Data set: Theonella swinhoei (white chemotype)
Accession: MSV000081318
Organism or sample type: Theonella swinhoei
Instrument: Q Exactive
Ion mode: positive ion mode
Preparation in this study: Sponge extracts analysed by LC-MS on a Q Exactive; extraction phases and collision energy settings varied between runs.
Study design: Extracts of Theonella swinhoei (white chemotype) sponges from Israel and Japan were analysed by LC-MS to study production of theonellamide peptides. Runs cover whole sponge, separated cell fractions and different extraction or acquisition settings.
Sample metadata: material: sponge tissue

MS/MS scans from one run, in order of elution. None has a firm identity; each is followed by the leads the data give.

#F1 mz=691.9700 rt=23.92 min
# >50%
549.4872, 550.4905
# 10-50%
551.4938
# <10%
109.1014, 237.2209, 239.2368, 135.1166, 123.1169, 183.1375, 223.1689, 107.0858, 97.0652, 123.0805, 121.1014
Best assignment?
By mass alone: 135.1166 C10H15+, 123.1169 C9H15+, 109.1014 C8H13+. Formula: undetermined. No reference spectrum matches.

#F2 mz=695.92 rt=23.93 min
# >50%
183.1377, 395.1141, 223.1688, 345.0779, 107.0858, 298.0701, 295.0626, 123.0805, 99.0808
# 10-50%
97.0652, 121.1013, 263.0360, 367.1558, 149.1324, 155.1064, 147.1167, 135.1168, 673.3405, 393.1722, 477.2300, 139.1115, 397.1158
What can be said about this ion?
By mass alone: 149.1324 C11H17+, 147.1167 C11H15+, 135.1168 C10H15+, 123.0805 C8H11O+, 121.1013 C9H13+, 107.0858 C8H11+, 99.0808 C6H11O+, 97.0652 C6H9O+. Formula: undetermined. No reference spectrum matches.

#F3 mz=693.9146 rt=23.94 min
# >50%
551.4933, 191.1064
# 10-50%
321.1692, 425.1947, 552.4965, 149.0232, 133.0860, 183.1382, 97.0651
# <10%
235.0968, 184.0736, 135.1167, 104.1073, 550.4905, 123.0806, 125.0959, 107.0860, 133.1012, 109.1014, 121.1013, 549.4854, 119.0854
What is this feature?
By mass alone: 135.1167 C10H15+, 133.1012 C10H13+, 133.0860 C6H13O3+, 123.0806 C8H11O+, 121.1013 C9H13+, 119.0854 C9H11+, 109.1014 C8H13+, 107.0860 C8H11+, 104.1073 C5H14NO+, 97.0651 C6H9O+. Commonly read as 133.0860 (polyethylene glycol unit), though other structures fit. Formula: undetermined. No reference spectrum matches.

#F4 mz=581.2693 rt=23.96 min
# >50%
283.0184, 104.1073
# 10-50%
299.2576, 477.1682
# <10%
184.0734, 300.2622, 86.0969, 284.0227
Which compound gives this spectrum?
By mass alone: 104.1073 C5H14NO+, 86.0969 C5H12N+. Commonly read as 104.1073 (choline), though other structures fit. Formula: undetermined. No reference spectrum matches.

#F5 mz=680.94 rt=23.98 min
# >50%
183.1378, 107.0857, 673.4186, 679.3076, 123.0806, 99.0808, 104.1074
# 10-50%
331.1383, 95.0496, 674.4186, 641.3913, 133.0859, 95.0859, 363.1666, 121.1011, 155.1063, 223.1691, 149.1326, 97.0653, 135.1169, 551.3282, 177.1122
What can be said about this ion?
By mass alone: 149.1326 C11H17+, 135.1169 C10H15+, 123.0806 C8H11O+, 121.1011 C9H13+, 107.0857 C8H11+, 104.1074 C5H14NO+, 99.0808 C6H11O+, 97.0653 C6H9O+, 95.0859 C7H11+, 95.0496 C6H7O+. Commonly read as 104.1074 (choline), though other structures fit. Formula: undetermined. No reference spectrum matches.

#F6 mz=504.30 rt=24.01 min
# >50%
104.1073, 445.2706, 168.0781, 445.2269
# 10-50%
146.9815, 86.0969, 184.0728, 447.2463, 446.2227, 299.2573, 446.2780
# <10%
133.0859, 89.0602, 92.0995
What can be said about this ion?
By mass alone: 104.1073 C5H14NO+, 89.0602 C4H9O2+, 86.0969 C5H12N+. Commonly read as 104.1073 (choline), though other structures fit. Formula: undetermined. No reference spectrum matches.

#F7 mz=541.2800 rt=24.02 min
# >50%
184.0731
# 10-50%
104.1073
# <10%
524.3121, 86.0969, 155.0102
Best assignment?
By mass alone: 104.1073 C5H14NO+, 86.0969 C5H12N+. Commonly read as 104.1073 (choline), though other structures fit. Formula: undetermined. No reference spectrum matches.

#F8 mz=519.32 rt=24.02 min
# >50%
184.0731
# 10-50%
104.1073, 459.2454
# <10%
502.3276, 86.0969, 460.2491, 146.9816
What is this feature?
By mass alone: 104.1073 C5H14NO+, 86.0969 C5H12N+. Commonly read as 104.1073 (choline), though other structures fit. Formula: undetermined. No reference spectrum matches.

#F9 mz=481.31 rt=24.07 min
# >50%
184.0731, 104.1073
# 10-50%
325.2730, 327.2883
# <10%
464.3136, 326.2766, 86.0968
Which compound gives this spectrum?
By mass alone: 104.1073 C5H14NO+, 86.0968 C5H12N+. Commonly read as 104.1073 (choline), though other structures fit. Formula: undetermined. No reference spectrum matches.

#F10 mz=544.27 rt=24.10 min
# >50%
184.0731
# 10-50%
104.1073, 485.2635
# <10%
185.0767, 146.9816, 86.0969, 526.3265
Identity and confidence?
By mass alone: 104.1073 C5H14NO+, 86.0969 C5H12N+. Commonly read as 104.1073 (choline), though other structures fit. Formula: undetermined. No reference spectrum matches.

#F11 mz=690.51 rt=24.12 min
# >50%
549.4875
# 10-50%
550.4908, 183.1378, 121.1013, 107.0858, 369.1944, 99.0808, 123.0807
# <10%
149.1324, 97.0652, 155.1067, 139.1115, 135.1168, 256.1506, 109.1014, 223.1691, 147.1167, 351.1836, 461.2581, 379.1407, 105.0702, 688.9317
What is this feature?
By mass alone: 149.1324 C11H17+, 147.1167 C11H15+, 135.1168 C10H15+, 123.0807 C8H11O+, 121.1013 C9H13+, 109.1014 C8H13+, 107.0858 C8H11+, 105.0702 C8H9+, 99.0808 C6H11O+, 97.0652 C6H9O+. Formula: undetermined. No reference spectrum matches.

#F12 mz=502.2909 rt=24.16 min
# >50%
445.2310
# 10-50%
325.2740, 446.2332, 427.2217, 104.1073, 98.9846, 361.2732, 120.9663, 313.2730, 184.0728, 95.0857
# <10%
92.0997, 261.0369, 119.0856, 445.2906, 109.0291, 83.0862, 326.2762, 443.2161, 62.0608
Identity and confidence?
By mass alone: 119.0856 C9H11+, 109.0291 C6H5O2+, 104.1073 C5H14NO+, 95.0857 C7H11+, 83.0862 C6H11+. Commonly read as 104.1073 (choline), though other structures fit. Formula: undetermined. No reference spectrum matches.

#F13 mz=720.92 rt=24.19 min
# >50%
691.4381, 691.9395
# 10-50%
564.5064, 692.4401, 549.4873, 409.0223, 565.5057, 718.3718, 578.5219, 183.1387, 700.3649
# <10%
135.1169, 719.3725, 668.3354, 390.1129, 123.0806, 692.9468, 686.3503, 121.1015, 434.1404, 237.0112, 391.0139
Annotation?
By mass alone: 135.1169 C10H15+, 123.0806 C8H11O+, 121.1015 C9H13+. Formula: undetermined. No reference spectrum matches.

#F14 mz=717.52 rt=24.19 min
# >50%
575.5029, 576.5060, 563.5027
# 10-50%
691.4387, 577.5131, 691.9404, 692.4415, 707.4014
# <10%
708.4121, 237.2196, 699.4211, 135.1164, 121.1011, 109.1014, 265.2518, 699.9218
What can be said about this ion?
By mass alone: 121.1011 C9H13+, 109.1014 C8H13+. Formula: undetermined. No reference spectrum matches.

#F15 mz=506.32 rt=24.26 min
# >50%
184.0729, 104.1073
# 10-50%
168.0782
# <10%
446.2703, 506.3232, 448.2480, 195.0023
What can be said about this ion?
By mass alone: 104.1073 C5H14NO+. Commonly read as 104.1073 (choline), though other structures fit. Formula: undetermined. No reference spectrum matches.

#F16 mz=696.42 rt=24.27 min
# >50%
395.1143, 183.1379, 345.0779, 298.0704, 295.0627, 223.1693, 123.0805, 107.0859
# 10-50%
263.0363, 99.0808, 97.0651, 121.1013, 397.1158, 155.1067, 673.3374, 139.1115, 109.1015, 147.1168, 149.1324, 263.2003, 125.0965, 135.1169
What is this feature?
By mass alone: 149.1324 C11H17+, 147.1168 C11H15+, 135.1169 C10H15+, 125.0965 C8H13O+, 121.1013 C9H13+, 109.1015 C8H13+, 107.0859 C8H11+, 99.0808 C6H11O+, 97.0651 C6H9O+. Formula: undetermined. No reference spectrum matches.

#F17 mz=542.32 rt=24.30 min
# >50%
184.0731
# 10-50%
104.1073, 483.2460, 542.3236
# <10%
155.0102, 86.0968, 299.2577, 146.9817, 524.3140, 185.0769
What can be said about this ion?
By mass alone: 104.1073 C5H14NO+, 86.0968 C5H12N+. Commonly read as 104.1073 (choline), though other structures fit. Formula: undetermined. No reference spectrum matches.

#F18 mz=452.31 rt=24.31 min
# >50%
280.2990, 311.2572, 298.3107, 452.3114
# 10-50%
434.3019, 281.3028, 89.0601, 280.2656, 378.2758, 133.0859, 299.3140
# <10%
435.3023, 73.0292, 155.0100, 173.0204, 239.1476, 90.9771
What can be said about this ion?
By mass alone: 89.0601 C4H9O2+, 73.0292 C3H5O2+. Commonly read as 89.0601 (polyethylene glycol unit), though other structures fit. Formula: undetermined. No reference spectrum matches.

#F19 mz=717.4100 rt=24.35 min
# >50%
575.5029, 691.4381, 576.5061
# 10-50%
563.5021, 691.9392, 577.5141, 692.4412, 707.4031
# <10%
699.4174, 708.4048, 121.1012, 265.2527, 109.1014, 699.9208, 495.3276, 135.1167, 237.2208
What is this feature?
By mass alone: 121.1012 C9H13+, 109.1014 C8H13+. Formula: undetermined. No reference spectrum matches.

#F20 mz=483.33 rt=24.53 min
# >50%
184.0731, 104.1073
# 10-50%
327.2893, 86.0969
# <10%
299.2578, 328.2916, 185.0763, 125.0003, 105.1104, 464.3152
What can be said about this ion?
By mass alone: 104.1073 C5H14NO+, 86.0969 C5H12N+. Commonly read as 104.1073 (choline), though other structures fit. Formula: undetermined. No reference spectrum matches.

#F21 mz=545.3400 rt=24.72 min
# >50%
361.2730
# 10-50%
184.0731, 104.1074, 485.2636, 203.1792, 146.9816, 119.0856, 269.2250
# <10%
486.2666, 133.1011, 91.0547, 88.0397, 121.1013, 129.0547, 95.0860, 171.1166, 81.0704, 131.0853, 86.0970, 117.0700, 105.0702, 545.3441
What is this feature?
Likely the lipid LPC 18:1 (C26H52NO7P, [M+Na]+). What was isolated is the M+1 isotope of that ion.

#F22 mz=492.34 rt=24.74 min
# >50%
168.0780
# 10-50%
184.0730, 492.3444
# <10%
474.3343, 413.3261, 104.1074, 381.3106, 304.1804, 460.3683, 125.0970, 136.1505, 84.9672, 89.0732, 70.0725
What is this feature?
By mass alone: 125.0970 C8H13O+, 104.1074 C5H14NO+. Formula: undetermined. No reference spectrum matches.
